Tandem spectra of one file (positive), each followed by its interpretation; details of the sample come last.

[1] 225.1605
81.070 1
96.081 2 C6H10N+
98.096 47 C6H12N+
100.112 1
114.091 3 C6H12NO+
179.070 1
196.133 2
207.064 2
207.150 3
208.133 8 C12H18NO2+ loss of NH3
225.159 100 C12H21N2O2+ (precursor)
Which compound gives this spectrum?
C12H21N2O2+; most likely C12H20N2O2 as [M+H]+. No structure assigned. Estimated probability 0.85. Elutes at 1.7 min.

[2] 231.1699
52.983 4
86.096 12 C5H12N+
88.098 4
107.146 5
128.070 11 C6H10NO2+
166.096 4
168.139 6
189.127 5
196.133 33 C11H18NO2+ loss of H2O + NH3
213.091 5
213.161 7
214.144 100 C11H20NO3+ loss of NH3
222.277 4
231.173 21
What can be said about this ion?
C11H23N2O3+; most likely C11H22N2O3 as [M+H]+. No structure assigned. Estimated probability 0.78. Elutes at 2.1 min.
Candidates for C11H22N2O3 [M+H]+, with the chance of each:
- NCCCCCNC(=O)CCCCC(=O)O (in silico): 15%
- NCCCCNC(=O)CCCCCC(=O)O (in silico): 5%
- other: 80%

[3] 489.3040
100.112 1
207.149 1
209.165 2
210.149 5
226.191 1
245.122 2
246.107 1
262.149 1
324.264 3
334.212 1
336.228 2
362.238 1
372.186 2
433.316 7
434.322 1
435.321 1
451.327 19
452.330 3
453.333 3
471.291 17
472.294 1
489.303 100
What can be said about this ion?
Ion formula C24H42N4NaO5+; adduct and structure open. Another ion of the same compound would help confirm this. Elutes at 4.5 min.

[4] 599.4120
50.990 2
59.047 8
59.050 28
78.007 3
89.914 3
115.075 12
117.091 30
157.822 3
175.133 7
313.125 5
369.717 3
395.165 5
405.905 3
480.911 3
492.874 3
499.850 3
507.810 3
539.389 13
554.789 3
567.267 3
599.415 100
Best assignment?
Neutral losses: C2H4O2 to 539.389. By mass alone: 117.091 C6H13O2+, 115.075 C6H11O2+. No confident formula. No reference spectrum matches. Elutes at 8.4 min.

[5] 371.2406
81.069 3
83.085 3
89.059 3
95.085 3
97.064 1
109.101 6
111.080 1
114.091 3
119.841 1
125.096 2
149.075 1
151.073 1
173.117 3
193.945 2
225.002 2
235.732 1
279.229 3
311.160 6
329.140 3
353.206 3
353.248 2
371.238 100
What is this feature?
By mass alone: 173.117 C9H17O3+, 125.096 C8H13O+, 114.091 C6H12NO+, 111.080 C7H11O+, 109.101 C8H13+, 95.085 C7H11+, 89.059 C4H9O2+, 83.085 C6H11+, 81.069 C6H9+. Often a marker: 89.059 (polyethylene glycol unit); isomers are possible. No confident formula. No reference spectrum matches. Elutes at 8.2 min.

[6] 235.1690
111.053 5
121.101 3 C9H13+
133.101 3 C10H13+
147.116 3 C11H15+ loss of C4H8O2
151.039 13
157.100 2 C12H13+ loss of C3H10O2
159.116 3 C12H15+ loss of C3H8O2
161.096 2 C11H13O+ loss of C4H10O
161.133 3 C12H17+ loss of C3H6O2
163.111 3 C11H15O+ loss of C4H8O
175.111 3 C12H15O+ loss of C3H8O
175.148 4 C13H19+ loss of C2H4O2
177.128 3 C12H17O+ loss of C3H6O
179.106 2 C11H15O2+ loss of C4H8
189.127 3 C13H17O+ loss of C2H6O
189.163 3 C14H21+ loss of CH2O2
193.122 3 C12H17O2+ loss of C3H6
199.148 3 C15H19+ loss of 2 H2O
207.081 2
217.121 6
217.158 10 C15H21O+ loss of H2O
235.168 100 C15H23O2+ (precursor)
Identity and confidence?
C15H23O2+; most likely C15H22O2 as [M+H]+. No structure assigned. Estimated probability 0.71. Elutes at 6.9 min.
Candidates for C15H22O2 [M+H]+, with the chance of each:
- Valerenic acid, CC(=CC1CCC(C)C2CCC(C)=C12)C(=O)O: 46%
- CC1CCC2C(C(=O)O)=CC3CC(C)(C)CC132: 4%
- other: 50%

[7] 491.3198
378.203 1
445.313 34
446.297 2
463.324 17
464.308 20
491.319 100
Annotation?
Neutral losses: HCN to 464.308, CO to 463.324, CH2O2 to 445.313. Formula candidates: C24H44N4NaO5+ (score 0.16, explains 90%). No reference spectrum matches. Elutes at 5.7 min.

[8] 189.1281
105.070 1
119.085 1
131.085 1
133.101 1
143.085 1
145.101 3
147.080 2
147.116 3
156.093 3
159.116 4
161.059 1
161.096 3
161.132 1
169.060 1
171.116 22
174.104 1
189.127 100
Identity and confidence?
Neutral losses: H2O to 171.116, C2H4 to 161.096, CH2O to 159.116, C2H2O to 147.116. By mass alone: 171.116 C13H15+, 161.132 C12H17+, 159.116 C12H15+, 147.116 C11H15+, 145.101 C11H13+, 143.085 C11H11+, 119.085 C9H11+. No confident formula. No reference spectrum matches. Elutes at 6.4 min.

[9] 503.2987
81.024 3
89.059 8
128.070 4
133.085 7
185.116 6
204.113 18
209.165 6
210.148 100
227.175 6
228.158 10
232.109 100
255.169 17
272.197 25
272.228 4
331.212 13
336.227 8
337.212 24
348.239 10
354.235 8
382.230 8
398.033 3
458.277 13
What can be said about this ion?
Neutral losses: CH3NO to 458.277. By mass alone: 133.085 C6H13O3+, 89.059 C4H9O2+. No confident formula. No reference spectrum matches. Elutes at 5.7 min.

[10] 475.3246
128.071 1 C6H10NO2+
204.115 1 C13H16O2+•
209.164 1 C12H21N2O+
210.148 11 C12H20NO2+
227.175 3 C12H23N2O2+
228.159 3 C12H22NO3+
231.126 1
232.109 11
237.076 1
244.201 4 C12H26N3O2+
331.214 6
336.228 2
337.212 4 C18H29N2O4+
348.240 4
354.238 2 C18H32N3O4+
457.294 1
458.277 3
475.324 100 C24H44N4NaO4+ (precursor)
What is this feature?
[M+Na]+ of C24H44N4O4; best candidate, uncertain: O=C1CCCCC(=O)NCCCCCCNC(=O)CCCCC(=O)NCCCCCCN1. Class: Lactams. Another ion of the same compound would help confirm this. Estimated probability 0.58. Elutes at 5.1 min.

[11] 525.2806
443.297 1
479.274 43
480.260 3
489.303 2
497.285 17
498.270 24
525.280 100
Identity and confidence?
Neutral losses: HCN to 498.270, CO to 497.285, CH2O2 to 479.274. No confident formula. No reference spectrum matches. Elutes at 5.7 min.

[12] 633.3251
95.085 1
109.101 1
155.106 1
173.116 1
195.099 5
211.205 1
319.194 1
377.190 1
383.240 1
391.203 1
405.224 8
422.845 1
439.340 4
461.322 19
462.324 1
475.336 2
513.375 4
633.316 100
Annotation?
By mass alone: 173.116 C9H17O3+, 109.101 C8H13+. No confident formula. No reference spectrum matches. Elutes at 11.3 min.

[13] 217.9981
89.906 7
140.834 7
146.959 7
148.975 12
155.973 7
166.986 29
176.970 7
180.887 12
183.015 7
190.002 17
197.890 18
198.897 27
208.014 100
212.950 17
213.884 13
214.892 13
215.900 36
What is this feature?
Likely inorganic or metal-containing ion. Estimated probability 0.80. Elutes at 14.3 min.

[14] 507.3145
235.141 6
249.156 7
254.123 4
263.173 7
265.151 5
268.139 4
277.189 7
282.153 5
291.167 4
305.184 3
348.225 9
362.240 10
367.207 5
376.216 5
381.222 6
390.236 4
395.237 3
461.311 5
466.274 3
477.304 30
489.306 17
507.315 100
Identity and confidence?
Neutral losses: CH2O to 477.304. No confident formula. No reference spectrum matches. Elutes at 3.7 min.

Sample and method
Source given for the study: environmental samples
Acquired on: LTQ Orbitrap Elite
Material: sea spray aerosol on filter
Study: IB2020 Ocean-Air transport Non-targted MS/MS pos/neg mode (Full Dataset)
